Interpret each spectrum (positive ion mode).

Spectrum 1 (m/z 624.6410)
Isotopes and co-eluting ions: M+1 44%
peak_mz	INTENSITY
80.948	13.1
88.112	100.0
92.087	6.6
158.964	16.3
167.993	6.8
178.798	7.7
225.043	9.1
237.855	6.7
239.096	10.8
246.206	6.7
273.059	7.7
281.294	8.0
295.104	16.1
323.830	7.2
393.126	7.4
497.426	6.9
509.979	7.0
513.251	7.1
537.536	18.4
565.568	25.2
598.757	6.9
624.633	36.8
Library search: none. No confident formula. Mass differences fit C3H9N to 565.568. Retention 667 s. Energy setting: 21.

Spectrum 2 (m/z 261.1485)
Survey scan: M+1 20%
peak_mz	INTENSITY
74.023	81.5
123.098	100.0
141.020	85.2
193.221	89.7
Ion formula probably C16H21O3+. This scan alone may not settle the call. Retention 660 s. Energy setting: 21.

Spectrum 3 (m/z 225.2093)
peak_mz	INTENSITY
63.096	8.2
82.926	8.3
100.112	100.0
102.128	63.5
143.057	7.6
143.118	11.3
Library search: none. No confident formula. The spectrum may be mixed. Retention 653 s. Energy setting: 21.

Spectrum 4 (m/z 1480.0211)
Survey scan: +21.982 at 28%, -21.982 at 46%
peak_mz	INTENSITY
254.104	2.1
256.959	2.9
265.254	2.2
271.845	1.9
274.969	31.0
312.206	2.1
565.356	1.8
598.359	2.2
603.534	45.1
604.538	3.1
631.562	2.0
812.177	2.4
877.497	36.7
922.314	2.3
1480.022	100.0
Composition C81H150NaO17P2+; not identified further. This ion alone may not settle the call. Retention 654 s. Energy setting: 21.

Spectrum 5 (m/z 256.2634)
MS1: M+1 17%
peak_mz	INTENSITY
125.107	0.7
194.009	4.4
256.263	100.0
Composition C16H34NO+; not identified further. May be an in-source fragment. Retention 670 s. Energy setting: 21.

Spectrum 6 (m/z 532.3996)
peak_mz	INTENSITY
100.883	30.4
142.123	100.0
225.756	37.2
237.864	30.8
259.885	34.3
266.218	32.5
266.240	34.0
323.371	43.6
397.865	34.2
Ion formula probably C32H54NO5+. Some main peaks are unassigned, so the spectrum may be mixed. Retention 656 s. Energy setting: 21.

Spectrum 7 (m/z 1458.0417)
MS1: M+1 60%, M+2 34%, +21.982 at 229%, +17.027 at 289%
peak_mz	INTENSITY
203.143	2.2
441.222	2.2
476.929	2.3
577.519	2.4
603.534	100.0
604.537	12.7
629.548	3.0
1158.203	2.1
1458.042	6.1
Ion formula probably C81H151O17P2+. Some main peaks are unassigned, so the spectrum may be mixed. Retention 657 s. Energy setting: 21.

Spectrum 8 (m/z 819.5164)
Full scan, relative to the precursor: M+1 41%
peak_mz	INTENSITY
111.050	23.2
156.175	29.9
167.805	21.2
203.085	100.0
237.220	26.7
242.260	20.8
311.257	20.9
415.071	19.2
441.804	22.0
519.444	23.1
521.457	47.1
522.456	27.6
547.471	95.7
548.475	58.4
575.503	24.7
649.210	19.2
Ion formula probably C46H76O10P+. Retention 671 s. Energy setting: 21.

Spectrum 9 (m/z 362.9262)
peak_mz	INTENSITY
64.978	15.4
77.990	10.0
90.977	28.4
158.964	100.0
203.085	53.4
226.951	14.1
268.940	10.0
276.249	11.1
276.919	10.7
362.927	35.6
Likely salt cluster ion: C5H5O10Na6+. Confidence 0.86. Retention 665 s. Energy setting: 21.

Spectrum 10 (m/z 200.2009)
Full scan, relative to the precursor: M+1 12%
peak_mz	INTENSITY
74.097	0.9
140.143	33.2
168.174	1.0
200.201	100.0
Likely formula C12H25NO ([M+H]+, ion C12H26NO+). Confidence 0.76. Retention 667 s. Energy setting: 21.

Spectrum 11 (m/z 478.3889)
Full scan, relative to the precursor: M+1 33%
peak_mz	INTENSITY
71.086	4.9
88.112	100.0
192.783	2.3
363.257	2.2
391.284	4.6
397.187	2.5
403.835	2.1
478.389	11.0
Ion formula probably C29H52NO4+. Confidence 0.78. Retention 654 s. Energy setting: 21.

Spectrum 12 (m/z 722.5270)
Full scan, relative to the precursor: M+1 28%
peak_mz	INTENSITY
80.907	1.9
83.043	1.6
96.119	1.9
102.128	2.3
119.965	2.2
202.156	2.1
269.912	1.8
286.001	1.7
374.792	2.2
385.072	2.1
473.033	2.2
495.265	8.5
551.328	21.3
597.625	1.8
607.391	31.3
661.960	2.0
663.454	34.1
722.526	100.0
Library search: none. No confident formula. Mass differences fit C3H9N to 663.454. Retention 663 s. Energy setting: 21.

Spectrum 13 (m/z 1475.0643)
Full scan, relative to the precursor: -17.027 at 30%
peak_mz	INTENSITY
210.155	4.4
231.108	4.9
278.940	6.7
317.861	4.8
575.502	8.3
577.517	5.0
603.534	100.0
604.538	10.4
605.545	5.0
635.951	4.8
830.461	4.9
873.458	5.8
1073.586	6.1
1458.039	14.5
Composition C81H154NO17P2+; not identified further. Some main peaks are unassigned, so the spectrum may be mixed. Retention 653 s. Energy setting: 21.

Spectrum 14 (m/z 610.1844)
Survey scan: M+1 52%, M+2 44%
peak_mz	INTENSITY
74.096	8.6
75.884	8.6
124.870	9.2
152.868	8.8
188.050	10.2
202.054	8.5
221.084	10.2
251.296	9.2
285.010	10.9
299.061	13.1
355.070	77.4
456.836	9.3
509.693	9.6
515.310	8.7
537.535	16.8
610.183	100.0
Reads as siloxane background ion. This scan alone may not settle the call. Confidence 0.93. Retention 658 s. Energy setting: 21.

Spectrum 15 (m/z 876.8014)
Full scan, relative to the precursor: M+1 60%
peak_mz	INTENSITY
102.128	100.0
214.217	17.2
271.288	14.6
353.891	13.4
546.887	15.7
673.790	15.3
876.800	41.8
Ion formula probably C55H106NO6+. Confidence 0.74. Retention 665 s. Energy setting: 21.

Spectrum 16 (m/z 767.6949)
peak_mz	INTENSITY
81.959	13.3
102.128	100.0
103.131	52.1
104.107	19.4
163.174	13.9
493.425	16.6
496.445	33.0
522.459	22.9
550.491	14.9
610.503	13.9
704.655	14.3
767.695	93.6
Composition C47H92NO6+; not identified further. Class: Glycerolipids. What was isolated is the M+1 isotope of that ion. Confidence 0.94. Retention 656 s. Energy setting: 21.

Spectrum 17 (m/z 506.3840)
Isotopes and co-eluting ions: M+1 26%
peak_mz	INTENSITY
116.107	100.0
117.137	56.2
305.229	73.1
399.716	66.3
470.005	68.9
Ion formula probably C30H52NO5+. Some main peaks are unassigned, so the spectrum may be mixed. Retention 655 s. Energy setting: 21.

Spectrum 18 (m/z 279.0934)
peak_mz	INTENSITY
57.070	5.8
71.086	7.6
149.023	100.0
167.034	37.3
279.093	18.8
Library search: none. No confident formula. The spectrum may be mixed. Retention 658 s. Energy setting: 21.

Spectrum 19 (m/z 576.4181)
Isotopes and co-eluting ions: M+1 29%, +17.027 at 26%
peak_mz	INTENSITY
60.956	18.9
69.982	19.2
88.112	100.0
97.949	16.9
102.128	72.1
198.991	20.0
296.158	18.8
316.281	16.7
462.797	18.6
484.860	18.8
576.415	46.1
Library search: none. No confident formula. Retention 658 s. Energy setting: 21.

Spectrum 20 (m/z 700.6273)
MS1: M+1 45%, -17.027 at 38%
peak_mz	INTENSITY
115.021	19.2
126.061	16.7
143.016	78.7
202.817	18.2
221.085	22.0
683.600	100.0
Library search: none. Ranked ion formulas (unconfirmed): C42H86NO4S+ (64% of fragment height). Mass differences fit NH3 to 683.600. Retention 662 s. Energy setting: 21.

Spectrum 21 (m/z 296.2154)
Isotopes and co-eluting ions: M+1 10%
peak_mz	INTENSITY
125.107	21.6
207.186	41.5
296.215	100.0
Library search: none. Ranked ion formulas (unconfirmed): C16H30N3S+ (69% of fragment height). If right, neutral C16H29N3S, [M+H]+. Retention 666 s. Energy setting: 21.

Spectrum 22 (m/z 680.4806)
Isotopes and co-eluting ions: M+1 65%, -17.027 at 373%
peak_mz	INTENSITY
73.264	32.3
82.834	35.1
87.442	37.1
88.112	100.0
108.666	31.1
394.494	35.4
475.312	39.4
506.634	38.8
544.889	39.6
Composition C42H67NO4P+; not identified further. This ion alone may not settle the call. Some main peaks are unassigned, so the spectrum may be mixed. Retention 669 s. Energy setting: 21.

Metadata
Species: Homo sapiens; human cytomegalovirus
Mass spectrometer: Thermo Orbitrap Exploris 240
Study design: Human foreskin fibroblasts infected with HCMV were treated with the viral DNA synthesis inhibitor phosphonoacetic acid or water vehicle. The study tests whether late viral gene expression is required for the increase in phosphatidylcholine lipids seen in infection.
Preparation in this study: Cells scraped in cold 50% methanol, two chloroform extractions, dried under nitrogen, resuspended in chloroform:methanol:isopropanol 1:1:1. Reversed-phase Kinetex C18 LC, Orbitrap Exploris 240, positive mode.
This injection: dose: 100 ug/mL; method: positive mode, reversed phase C18; material: cultured primary fibroblast cells; strain: primary human foreskin fibroblasts (HFF); time: 72 hours post infection; treatment: HCMV infection with phosphonoacetic acid
Dataset: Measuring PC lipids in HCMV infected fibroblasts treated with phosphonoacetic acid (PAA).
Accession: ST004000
